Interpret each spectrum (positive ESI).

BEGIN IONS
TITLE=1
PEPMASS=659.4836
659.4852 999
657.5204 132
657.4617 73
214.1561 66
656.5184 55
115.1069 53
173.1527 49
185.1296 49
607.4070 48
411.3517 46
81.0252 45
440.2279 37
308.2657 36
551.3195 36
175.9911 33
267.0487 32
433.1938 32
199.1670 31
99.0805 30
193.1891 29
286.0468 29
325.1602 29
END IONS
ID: Tentative composition C35H72KO8+. Another ion of the same compound would help confirm this. Observed at 6.6 min.

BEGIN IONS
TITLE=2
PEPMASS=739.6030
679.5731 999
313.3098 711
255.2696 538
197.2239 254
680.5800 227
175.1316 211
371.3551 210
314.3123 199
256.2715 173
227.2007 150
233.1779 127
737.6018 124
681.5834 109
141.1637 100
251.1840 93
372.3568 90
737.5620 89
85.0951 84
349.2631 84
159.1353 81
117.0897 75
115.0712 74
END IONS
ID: Small ions: 141.1637 C10H21+. No confident formula. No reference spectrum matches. Observed at 6.8 min.

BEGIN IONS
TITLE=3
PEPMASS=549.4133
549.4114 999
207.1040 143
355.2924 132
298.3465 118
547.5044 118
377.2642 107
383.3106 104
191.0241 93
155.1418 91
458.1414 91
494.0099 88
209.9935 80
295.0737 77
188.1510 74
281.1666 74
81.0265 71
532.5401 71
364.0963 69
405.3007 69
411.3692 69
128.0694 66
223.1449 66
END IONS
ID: Tentative composition C31H58NaO6+. A better scan would help confirm this. Observed at 7.1 min.

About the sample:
Organism or sample type: Homo sapiens
Acquired on: maXis
Clinical group: healthy
Material: skin
Title: DrugMetabolism
Tags: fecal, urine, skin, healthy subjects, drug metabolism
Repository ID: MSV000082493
